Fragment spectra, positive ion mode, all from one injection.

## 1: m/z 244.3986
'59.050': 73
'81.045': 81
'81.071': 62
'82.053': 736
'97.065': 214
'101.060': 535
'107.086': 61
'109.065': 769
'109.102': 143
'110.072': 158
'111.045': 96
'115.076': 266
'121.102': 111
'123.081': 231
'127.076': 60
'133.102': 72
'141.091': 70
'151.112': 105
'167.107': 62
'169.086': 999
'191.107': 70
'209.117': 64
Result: No confident match or formula. Elutes at 496 s.

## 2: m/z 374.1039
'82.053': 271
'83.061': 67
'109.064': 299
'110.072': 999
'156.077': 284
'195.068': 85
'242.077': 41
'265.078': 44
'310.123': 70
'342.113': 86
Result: Small ions: 156.077 C6H10N3O2+, 110.072 C5H8N3+, 83.061 C4H7N2+. Commonly read as 110.072 (histidine immonium), though other structures fit. Elutes at 496 s.

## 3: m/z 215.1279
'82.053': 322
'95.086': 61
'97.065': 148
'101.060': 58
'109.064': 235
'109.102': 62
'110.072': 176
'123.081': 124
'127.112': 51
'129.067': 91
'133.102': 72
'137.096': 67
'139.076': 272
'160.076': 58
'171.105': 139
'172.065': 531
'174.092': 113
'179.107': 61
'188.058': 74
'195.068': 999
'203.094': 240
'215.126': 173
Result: Composition C11H19O4+; not identified further. This scan alone may not settle the call. Some main peaks are unassigned, so the spectrum may be mixed. Elutes at 497 s.

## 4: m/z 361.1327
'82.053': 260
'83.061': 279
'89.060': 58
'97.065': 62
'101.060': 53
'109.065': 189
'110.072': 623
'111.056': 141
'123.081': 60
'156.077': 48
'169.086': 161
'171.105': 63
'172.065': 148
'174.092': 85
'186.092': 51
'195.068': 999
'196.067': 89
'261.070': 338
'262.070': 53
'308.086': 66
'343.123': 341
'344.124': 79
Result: Tentative formulas, best first: C17H21N4O3S+ (89% of fragment height). Neutral losses: H2O to 343.123. Small ions: 123.081 C8H11O+, 111.056 C5H7N2O+, 110.072 C5H8N3+, 101.060 C5H9O2+, 97.065 C6H9O+, 89.060 C4H9O2+, 83.061 C4H7N2+. Commonly read as 110.072 (histidine immonium), though other structures fit. Elutes at 497 s.

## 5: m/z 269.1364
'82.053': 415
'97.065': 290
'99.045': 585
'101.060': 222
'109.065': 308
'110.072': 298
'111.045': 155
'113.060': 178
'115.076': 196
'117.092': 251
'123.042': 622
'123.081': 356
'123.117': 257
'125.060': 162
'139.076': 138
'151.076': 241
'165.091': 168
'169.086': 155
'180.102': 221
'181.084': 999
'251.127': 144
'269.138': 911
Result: Neutral losses: H2O to 251.127. Small ions: 123.117 C9H15+, 117.092 C6H13O2+, 115.076 C6H11O2+, 113.060 C6H9O2+, 110.072 C5H8N3+, 101.060 C5H9O2+, 99.045 C5H7O2+, 97.065 C6H9O+. Commonly read as 110.072 (histidine immonium), though other structures fit. Elutes at 497 s.

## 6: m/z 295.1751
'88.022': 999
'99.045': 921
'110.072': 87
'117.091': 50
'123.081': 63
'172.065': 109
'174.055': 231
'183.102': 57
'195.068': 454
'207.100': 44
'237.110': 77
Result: Small ions: 110.072 C5H8N3+, 99.045 C5H7O2+. Elutes at 497 s.

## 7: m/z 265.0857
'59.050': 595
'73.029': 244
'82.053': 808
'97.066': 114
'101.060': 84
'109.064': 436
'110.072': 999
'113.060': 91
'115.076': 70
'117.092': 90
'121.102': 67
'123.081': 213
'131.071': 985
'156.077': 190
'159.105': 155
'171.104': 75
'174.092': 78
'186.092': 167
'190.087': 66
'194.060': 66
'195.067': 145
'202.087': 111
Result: Small ions: 131.071 C6H11O3+, 123.081 C8H11O+, 121.102 C9H13+, 117.092 C6H13O2+, 115.076 C6H11O2+, 113.060 C6H9O2+, 110.072 C5H8N3+, 101.060 C5H9O2+, 97.066 C6H9O+, 73.029 C3H5O2+, 59.050 C3H7O+. Commonly read as 110.072 (histidine immonium), though other structures fit. Elutes at 497 s.

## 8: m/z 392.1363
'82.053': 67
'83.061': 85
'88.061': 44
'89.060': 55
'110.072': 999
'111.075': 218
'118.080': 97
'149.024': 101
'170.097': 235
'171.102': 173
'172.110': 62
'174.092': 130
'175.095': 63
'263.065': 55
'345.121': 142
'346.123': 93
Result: Small ions: 110.072 C5H8N3+, 89.060 C4H9O2+, 83.061 C4H7N2+. Commonly read as 110.072 (histidine immonium), though other structures fit. Elutes at 497 s.

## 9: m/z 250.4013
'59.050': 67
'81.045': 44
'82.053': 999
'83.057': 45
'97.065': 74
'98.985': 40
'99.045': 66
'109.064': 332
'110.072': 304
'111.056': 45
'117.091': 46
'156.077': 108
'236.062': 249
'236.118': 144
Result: Unknown. Elutes at 498 s.

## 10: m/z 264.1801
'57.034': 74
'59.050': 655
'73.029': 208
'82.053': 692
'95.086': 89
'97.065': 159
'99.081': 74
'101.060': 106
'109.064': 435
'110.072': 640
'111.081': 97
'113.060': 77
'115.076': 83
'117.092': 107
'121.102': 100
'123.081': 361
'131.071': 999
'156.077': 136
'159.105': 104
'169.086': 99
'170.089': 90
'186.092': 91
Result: Small ions: 131.071 C6H11O3+, 121.102 C9H13+, 117.092 C6H13O2+, 115.076 C6H11O2+, 110.072 C5H8N3+, 101.060 C5H9O2+, 99.081 C6H11O+, 95.086 C7H11+, 73.029 C3H5O2+, 59.050 C3H7O+, 57.034 C3H5O+. Commonly read as 110.072 (histidine immonium), though other structures fit. Elutes at 498 s.

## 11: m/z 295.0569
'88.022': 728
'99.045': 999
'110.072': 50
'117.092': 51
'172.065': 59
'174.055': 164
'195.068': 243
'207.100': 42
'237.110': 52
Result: Tentative formulas, best first: C13H15N2O2S2+ (68% of fragment height). Small ions: 117.092 C6H13O2+, 99.045 C5H7O2+. Elutes at 499 s.

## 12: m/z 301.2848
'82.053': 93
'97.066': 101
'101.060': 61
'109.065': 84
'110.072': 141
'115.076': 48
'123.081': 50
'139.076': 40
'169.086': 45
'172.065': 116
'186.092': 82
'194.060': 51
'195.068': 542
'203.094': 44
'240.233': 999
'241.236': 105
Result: Ion C17H37N2O2+, likely [M+H]+ of C17H36N2O2; structure open. Elutes at 499 s.
Fragment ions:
  m/z 240.233 C15H30NO+ (C2H7NO lost)
  m/z 139.076 C8H11O2+
  m/z 123.081 C8H11O+
  m/z 115.076 C6H11O2+
  m/z 109.065 C7H9O+
  m/z 101.060 C5H9O2+
  m/z 97.066 C6H9O+
Candidates, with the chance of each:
  lauramidopropyl dimethylamine oxide, CCCCCCCCCCCC(=O)NCCC[N+](C)(C)[O-] as [M+H]+ (30%)
  3-(dodecanoylamino)propyl-hydroxy-dimethylazanium, CCCCCCCCCCCC(=O)NCCC[N+](C)(C)O as [M]+ (5%)
  other (65%)

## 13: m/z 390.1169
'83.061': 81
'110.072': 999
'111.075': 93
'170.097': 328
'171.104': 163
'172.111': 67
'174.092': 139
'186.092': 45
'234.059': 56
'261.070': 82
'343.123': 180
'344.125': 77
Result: Small ions: 110.072 C5H8N3+, 83.061 C4H7N2+. Commonly read as 110.072 (histidine immonium), though other structures fit. Elutes at 499 s.

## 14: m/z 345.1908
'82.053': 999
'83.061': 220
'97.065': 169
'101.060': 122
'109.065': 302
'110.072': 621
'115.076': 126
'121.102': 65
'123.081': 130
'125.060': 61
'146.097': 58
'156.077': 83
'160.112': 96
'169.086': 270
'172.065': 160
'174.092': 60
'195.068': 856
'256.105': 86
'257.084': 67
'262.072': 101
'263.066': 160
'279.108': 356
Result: Small ions: 160.112 C11H14N+, 156.077 C6H10N3O2+, 146.097 C10H12N+, 125.060 C7H9O2+, 123.081 C8H11O+, 121.102 C9H13+, 115.076 C6H11O2+, 110.072 C5H8N3+, 101.060 C5H9O2+, 97.065 C6H9O+, 83.061 C4H7N2+. Commonly read as 110.072 (histidine immonium), though other structures fit. Elutes at 499 s.

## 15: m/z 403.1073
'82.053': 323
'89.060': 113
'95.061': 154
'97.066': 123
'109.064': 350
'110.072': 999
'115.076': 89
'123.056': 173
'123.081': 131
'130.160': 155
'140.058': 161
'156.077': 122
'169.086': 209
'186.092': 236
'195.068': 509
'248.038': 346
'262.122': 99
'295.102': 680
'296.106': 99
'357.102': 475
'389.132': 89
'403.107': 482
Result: Tentative formulas, best first: C18H19N4O5S+ (90% of fragment height). The first would be C18H18N4O5S as [M+H]+. Under C18H19N4O5S+: fragment formulas: 357.102 C17H17N4O3S+, 248.038 C12H10NO3S+, 195.068 C11H7N4+, 186.092 C12H12NO+, 169.086 C9H13O3+, 156.077 C6H10N3O2+, 123.081 C8H11O+, 123.056 C6H7N2O+, 115.076 C6H11O2+, 110.072 C5H8N3+, 97.066 C6H9O+, 95.061 C5H7N2+. Neutral losses: CH2O2 to 357.102. Elutes at 499 s.

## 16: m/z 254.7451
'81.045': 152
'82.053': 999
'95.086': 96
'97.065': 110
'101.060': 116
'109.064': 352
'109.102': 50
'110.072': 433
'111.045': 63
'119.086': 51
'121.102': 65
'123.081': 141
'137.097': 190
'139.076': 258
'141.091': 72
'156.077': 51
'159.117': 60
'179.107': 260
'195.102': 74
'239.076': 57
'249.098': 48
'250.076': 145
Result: No annotation. Elutes at 500 s.

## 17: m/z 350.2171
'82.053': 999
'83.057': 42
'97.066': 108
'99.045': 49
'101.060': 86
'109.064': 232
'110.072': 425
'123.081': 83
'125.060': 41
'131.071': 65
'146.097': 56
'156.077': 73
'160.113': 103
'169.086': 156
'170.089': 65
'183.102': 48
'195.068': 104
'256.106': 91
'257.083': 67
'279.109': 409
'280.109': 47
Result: Small ions: 160.113 C11H14N+, 156.077 C6H10N3O2+, 146.097 C10H12N+, 131.071 C6H11O3+, 123.081 C8H11O+, 110.072 C5H8N3+, 101.060 C5H9O2+, 97.066 C6H9O+. Commonly read as 110.072 (histidine immonium), though other structures fit. Elutes at 500 s.

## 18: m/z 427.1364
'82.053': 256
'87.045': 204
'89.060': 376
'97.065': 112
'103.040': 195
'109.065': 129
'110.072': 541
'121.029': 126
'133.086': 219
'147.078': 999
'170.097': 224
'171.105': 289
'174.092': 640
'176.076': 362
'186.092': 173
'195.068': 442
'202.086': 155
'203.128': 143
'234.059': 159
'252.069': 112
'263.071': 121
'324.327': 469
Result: Tentative formulas, best first: C19H19N6O6+ (84% of fragment height). Small ions: 133.086 C6H13O3+, 110.072 C5H8N3+, 103.040 C4H7O3+, 97.065 C6H9O+, 89.060 C4H9O2+, 87.045 C4H7O2+. Commonly read as 133.086 (polyethylene glycol unit), 110.072 (histidine immonium), 89.060 (polyethylene glycol unit), though other structures fit. Elutes at 500 s.

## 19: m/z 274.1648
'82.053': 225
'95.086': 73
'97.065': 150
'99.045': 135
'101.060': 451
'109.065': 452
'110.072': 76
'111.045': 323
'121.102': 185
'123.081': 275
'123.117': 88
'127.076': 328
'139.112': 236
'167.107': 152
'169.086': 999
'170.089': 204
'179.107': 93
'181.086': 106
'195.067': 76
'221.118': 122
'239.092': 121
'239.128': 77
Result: Best ion formula, uncertain: C13H24NO5+. Elutes at 500 s.
Fragment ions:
  m/z 239.128 C13H19O4+ (H2O + NH3 lost)
  m/z 221.118 C13H17O3+ (2 H2O + NH3 lost)
  m/z 181.086 C10H13O3+ (C3H11NO2 lost)
  m/z 179.107 C11H15O2+ (C2H9NO3 lost)
  m/z 169.086 C9H13O3+
  m/z 167.107 C10H15O2+
  m/z 139.112 C9H15O+
  m/z 127.076 C7H11O2+
  m/z 123.117 C9H15+
  m/z 123.081 C8H11O+
  m/z 121.102 C9H13+
  m/z 111.045 C6H7O2+
  m/z 109.065 C7H9O+
  m/z 101.060 C5H9O2+
  m/z 99.045 C5H7O2+
  m/z 97.065 C6H9O+
  m/z 95.086 C7H11+

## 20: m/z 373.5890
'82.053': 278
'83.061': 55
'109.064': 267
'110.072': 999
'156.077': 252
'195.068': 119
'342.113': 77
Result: Small ions: 156.077 C6H10N3O2+, 110.072 C5H8N3+, 83.061 C4H7N2+. Commonly read as 110.072 (histidine immonium), though other structures fit. Elutes at 501 s.

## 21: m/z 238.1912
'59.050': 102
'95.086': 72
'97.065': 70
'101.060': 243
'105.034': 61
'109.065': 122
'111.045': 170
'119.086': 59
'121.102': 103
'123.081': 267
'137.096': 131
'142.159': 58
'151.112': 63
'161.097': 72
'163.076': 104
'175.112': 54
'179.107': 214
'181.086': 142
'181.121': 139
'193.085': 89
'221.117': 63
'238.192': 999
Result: Small ions: 142.159 C9H20N+, 123.081 C8H11O+, 121.102 C9H13+, 119.086 C9H11+, 109.065 C7H9O+, 97.065 C6H9O+, 95.086 C7H11+, 59.050 C3H7O+. Elutes at 501 s.

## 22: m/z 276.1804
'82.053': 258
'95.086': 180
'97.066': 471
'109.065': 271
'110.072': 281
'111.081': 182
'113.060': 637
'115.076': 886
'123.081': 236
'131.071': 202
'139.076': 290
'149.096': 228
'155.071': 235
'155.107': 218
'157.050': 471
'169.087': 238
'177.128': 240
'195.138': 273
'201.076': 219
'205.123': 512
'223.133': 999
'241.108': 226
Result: Ion C13H26NO5+, likely [M+NH4]+ of C13H22O5; structure open. Elutes at 501 s.
Fragment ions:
  m/z 223.133 C13H19O3+ (2 H2O + NH3 lost)
  m/z 205.123 C13H17O2+ (H9NO3 lost)
  m/z 195.138 C12H19O2+ (CH7NO3 lost)
  m/z 177.128 C12H17O+ (CH9NO4 lost)
  m/z 155.107 C9H15O2+
  m/z 149.096 C10H13O+
  m/z 139.076 C8H11O2+
  m/z 131.071 C6H11O3+
  m/z 123.081 C8H11O+
  m/z 115.076 C6H11O2+
  m/z 113.060 C6H9O2+
  m/z 111.081 C7H11O+
  m/z 109.065 C7H9O+
  m/z 97.066 C6H9O+
  m/z 95.086 C7H11+

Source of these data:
Source given for the study: environmental samples
Study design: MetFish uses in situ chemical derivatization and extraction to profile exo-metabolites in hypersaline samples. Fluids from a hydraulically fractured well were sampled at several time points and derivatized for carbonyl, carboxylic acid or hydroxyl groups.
Method: amino acid targeted analysis
Material: fracking fluid
Dataset: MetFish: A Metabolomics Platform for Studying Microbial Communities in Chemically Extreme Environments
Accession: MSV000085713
